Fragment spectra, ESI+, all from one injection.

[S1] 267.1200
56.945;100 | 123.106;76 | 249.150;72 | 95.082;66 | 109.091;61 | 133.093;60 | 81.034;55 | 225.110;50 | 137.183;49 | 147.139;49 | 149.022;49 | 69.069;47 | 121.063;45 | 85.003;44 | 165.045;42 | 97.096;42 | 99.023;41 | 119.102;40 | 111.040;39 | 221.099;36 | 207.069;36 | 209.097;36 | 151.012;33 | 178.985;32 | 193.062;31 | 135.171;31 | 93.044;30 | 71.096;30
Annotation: Unassigned. Retention time: 9.9 min.

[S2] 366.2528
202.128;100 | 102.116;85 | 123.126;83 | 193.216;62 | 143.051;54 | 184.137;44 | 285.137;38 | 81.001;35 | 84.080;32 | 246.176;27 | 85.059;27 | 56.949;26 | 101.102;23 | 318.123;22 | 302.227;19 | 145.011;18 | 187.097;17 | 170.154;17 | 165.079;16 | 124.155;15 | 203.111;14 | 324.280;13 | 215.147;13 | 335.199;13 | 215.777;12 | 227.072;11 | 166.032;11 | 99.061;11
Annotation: Unknown. Retention time: 10.0 min.

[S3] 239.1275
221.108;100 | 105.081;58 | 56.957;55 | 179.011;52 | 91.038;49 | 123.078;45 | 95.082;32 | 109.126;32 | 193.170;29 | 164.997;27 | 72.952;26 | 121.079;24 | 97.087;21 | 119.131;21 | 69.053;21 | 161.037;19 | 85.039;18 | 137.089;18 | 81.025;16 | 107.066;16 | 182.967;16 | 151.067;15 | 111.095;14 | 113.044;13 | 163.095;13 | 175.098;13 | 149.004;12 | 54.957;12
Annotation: Unassigned. Retention time: 10.0 min.

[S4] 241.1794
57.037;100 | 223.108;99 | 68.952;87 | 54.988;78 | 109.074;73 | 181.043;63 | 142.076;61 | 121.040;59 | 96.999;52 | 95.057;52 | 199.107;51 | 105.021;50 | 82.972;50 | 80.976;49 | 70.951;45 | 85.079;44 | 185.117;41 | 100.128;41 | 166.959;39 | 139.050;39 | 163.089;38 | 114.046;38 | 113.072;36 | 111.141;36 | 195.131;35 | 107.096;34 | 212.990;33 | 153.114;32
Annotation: Losses from the precursor: C4H8 to 185.117. Retention time: 10.0 min.

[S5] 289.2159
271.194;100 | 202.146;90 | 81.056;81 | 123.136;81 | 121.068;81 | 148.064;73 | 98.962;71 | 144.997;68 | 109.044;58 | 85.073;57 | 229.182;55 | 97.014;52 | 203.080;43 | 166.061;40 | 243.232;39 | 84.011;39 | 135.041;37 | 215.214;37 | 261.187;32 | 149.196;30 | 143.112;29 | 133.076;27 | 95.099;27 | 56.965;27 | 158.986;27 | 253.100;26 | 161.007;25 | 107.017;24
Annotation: Losses from the precursor: C2H2O3 to 215.214. Retention time: 10.0 min.

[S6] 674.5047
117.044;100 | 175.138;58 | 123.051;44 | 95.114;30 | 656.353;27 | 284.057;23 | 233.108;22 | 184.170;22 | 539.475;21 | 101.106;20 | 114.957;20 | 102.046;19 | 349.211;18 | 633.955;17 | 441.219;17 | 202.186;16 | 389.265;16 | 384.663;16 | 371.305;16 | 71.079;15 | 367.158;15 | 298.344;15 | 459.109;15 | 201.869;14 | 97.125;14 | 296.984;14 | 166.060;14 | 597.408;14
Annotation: Unassigned. Retention time: 9.9 min.

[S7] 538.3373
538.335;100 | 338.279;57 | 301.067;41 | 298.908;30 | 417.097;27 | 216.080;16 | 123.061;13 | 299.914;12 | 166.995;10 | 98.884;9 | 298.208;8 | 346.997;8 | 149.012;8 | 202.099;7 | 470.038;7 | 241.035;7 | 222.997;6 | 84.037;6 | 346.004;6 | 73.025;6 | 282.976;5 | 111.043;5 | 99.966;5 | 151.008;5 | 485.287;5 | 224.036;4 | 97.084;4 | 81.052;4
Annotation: Not annotated. Retention time: 9.9 min.

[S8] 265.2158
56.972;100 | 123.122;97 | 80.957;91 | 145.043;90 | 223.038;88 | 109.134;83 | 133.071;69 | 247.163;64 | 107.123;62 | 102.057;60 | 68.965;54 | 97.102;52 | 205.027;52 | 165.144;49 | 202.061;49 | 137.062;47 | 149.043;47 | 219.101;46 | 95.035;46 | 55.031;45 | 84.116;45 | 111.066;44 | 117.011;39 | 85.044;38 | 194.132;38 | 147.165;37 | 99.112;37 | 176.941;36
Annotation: Not annotated. Retention time: 10.0 min.

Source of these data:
Species: Homo sapiens
Acquired on: Orbitrap Eclipse
Material: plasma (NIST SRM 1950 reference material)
Method: MS/MS in quadrupole linear ion trap
Project: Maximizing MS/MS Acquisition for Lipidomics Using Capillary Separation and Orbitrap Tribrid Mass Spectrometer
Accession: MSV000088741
